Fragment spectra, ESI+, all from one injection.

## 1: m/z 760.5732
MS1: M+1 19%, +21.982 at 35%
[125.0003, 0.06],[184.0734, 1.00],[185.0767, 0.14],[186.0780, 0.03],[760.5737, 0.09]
A weak lead: PC 34:2, C42H80NO8P, [M+H]+. The selected precursor is its M+2 isotope peak. It comes off at 13.5 min. Energy setting: 15.

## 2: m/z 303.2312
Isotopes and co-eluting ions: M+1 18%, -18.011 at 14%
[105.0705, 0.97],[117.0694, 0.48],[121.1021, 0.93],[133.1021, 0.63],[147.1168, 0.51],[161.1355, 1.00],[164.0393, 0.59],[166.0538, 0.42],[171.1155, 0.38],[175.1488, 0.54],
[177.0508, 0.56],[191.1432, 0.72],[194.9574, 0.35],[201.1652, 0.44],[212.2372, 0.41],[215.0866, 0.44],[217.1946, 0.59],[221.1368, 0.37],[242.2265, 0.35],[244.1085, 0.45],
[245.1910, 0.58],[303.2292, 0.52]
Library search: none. Formula: undetermined. By mass alone: 147.1168 C11H15+, 133.1021 C10H13+, 121.1021 C9H13+, 105.0705 C8H9+. It comes off at 13.5 min. Energy setting: 15.

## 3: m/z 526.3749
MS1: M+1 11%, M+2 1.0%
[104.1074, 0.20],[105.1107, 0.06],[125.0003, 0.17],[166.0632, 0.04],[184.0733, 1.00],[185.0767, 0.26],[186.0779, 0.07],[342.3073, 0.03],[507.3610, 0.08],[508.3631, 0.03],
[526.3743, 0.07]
Tentative composition C26H55NO7P+. The selected precursor is its M+2 isotope peak. It comes off at 13.6 min. Energy setting: 15.

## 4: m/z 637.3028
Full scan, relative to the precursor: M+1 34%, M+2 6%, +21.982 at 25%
[141.0703, 0.02],[147.1171, 0.07] <C11H15+>,[163.0153, 0.02],[227.0465, 0.02],[239.0466, 0.04],[337.0229, 0.44],[338.0258, 0.05],[393.0851, 0.20] <C15H23O8P2+>,[394.0888, 0.03],[413.0526, 0.02],
[469.1160, 0.13] <C21H27O8P2+>,[470.1197, 0.03],[525.1785, 0.50] <C25H35O8P2+>,[526.1818, 0.13],[527.1833, 0.02],[581.2410, 1.00] <C29H43O8P2+ (C4H8 lost)>,[582.2439, 0.30],[583.2468, 0.04],[637.3031, 0.31] <precursor>
Tentative composition C33H51O8P2+. It comes off at 13.6 min. Energy setting: 15.
Ranked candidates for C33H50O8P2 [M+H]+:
- CC(C)(C)c1ccc(OP2(=O)OCC3(CO2)COP(=O)(Oc2ccc(C(C)(C)C)cc2C(C)(C)C)OC3)c(C(C)(C)C)c1 (0.29)
- something else (0.71)

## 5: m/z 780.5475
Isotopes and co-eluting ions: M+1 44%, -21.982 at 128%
[146.9821, 0.12] <C2H5NaO4P+>,[184.0736, 0.08],[465.2361, 0.03] <C23H39NaO6P+>,[575.5010, 0.19],[576.5043, 0.08],[577.5077, 0.02],[597.4827, 0.68],[598.4860, 0.27],[599.4899, 0.05],[721.4745, 0.45] <C39H71NaO8P+ (C3H9N lost)>,
[722.4774, 0.20],[723.4818, 0.04],[780.5477, 1.00] <precursor>
Ion C42H80NNaO8P+, likely [M+Na]+ of C42H80NO8P; structure open. Class: Glycerophospholipids. It comes off at 13.6 min. Energy setting: 15.

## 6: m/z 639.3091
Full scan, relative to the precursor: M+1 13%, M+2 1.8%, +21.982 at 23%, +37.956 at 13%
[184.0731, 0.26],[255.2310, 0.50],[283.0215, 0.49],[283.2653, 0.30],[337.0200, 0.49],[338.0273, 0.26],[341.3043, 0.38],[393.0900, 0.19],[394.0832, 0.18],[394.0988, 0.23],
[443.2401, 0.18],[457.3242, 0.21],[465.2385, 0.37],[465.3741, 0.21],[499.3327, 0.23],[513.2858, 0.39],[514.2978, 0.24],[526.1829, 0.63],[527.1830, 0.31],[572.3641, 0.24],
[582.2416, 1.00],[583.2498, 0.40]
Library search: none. Formula: undetermined. Mass differences fit C4H8 to 583.2498. It comes off at 13.7 min. Energy setting: 15.

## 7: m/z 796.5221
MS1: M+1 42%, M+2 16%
[162.9562, 0.03] <C2H5KO4P+>,[184.0735, 0.09],[575.5010, 0.05],[576.5023, 0.02],[613.4481, 0.02],[613.4739, 0.06],[617.4542, 0.01],[737.4489, 0.69] <C39H71KO8P+ (C3H9N lost)>,[738.4522, 0.29],[739.4521, 0.09],
[740.4540, 0.03],[796.5225, 1.00] <precursor>
Likely the lipid PC 34:2 (C42H80NO8P, [M+K]+). Another ion of the same compound would help confirm this. It comes off at 13.8 min. Energy setting: 15.

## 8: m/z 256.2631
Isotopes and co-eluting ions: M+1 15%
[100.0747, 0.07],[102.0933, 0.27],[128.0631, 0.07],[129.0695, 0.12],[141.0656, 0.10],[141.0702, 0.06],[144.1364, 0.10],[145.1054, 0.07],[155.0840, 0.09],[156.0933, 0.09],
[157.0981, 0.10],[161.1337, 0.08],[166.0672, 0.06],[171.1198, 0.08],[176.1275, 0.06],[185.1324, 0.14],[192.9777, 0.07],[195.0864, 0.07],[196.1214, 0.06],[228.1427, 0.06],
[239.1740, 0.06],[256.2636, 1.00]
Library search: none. Formula: undetermined. It comes off at 13.8 min. Energy setting: 15.

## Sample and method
MS platform: Waters SYNAPT G2-S
